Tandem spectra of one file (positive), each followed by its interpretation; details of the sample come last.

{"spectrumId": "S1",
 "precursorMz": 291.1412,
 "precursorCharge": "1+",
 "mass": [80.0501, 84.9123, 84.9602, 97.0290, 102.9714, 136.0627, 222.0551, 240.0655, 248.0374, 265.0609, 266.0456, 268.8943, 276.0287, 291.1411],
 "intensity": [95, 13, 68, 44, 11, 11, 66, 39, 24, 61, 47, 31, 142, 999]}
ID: Small ions: 80.0501 C5H6N+. It comes off at 40 s.

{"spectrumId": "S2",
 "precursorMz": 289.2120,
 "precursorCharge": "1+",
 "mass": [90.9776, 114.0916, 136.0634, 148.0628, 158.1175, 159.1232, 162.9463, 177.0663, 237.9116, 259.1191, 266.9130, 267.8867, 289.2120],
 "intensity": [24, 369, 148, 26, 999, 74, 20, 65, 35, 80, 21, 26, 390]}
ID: Ion C14H29N2O4+, likely [M+H]+ of C14H28N2O4; structure open. It comes off at 57 s.
Assigned peaks: m/z 114.0916 C6H12NO+; m/z 136.0634 C7H8N2O+•; m/z 158.1175 C8H16NO2+; m/z 289.2120 precursor

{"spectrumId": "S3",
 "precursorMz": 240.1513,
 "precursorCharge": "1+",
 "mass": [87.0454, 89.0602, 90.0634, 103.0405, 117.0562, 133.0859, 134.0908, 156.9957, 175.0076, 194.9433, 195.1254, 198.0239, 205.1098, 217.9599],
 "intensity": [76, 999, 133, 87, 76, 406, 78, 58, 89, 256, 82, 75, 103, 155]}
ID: Tentatively pentaethylene glycol, OCCOCCOCCOCCOCCO (C10H22O6, [M+H]+). What was isolated is the M+1 isotope of that ion. It comes off at 61 s.

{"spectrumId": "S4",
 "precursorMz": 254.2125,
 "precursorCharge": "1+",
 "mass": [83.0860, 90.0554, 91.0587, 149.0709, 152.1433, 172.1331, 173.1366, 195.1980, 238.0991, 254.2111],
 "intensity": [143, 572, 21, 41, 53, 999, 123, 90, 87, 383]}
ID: Ion formula probably C15H28NO2+. It comes off at 143 s.
Assigned peaks: m/z 83.0860 C6H11+; m/z 90.0554 C3H8NO2+; m/z 152.1433 C10H18N+; m/z 172.1331 C9H18NO2+; m/z 254.2111 precursor

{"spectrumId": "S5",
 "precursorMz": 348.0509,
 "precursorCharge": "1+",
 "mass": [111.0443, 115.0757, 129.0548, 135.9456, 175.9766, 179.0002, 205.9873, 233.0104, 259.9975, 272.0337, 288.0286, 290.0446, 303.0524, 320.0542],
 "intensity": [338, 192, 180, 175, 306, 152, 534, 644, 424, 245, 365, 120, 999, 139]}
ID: Tentative formulas, best first: C11H14N3O8S+ (94% of fragment height). It comes off at 159 s.

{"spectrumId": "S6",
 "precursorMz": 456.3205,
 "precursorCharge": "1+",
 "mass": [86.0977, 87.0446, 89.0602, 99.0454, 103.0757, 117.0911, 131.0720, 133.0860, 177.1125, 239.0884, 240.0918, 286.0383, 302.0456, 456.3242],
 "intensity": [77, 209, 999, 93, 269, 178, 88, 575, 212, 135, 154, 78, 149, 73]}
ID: Ion formula probably C21H46NO9+. It comes off at 193 s.
Assigned peaks: m/z 87.0446 C4H7O2+; m/z 89.0602 C4H9O2+; m/z 99.0454 C5H7O2+; m/z 103.0757 C5H11O2+; m/z 117.0911 C6H13O2+; m/z 177.1125 C8H17O4+

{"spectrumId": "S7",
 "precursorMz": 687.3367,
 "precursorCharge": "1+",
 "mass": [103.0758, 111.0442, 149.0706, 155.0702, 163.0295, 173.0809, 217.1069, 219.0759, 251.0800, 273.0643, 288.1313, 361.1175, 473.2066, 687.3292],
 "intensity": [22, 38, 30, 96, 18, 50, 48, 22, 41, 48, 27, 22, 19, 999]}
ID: Unassigned. It comes off at 309 s.

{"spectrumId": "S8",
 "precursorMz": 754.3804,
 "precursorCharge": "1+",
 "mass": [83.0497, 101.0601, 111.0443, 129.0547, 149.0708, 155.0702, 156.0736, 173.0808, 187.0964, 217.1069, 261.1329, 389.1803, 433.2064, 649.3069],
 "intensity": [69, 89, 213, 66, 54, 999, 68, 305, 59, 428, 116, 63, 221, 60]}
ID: Ion C34H60NO17+, likely [M+NH4]+ of C34H56O17; structure open. It comes off at 338 s.
Assigned peaks: m/z 83.0497 C5H7O+; m/z 101.0601 C5H9O2+; m/z 111.0443 C6H7O2+; m/z 129.0547 C6H9O3+; m/z 187.0964 C9H15O4+; m/z 217.1069 C10H17O5+; m/z 261.1329 C12H21O6+; m/z 389.1803 C18H29O9+; m/z 433.2064 C20H33O10+; m/z 649.3069 C30H49O15+

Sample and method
Organism or sample type: Homo sapiens
Acquired on: Q Exactive
Study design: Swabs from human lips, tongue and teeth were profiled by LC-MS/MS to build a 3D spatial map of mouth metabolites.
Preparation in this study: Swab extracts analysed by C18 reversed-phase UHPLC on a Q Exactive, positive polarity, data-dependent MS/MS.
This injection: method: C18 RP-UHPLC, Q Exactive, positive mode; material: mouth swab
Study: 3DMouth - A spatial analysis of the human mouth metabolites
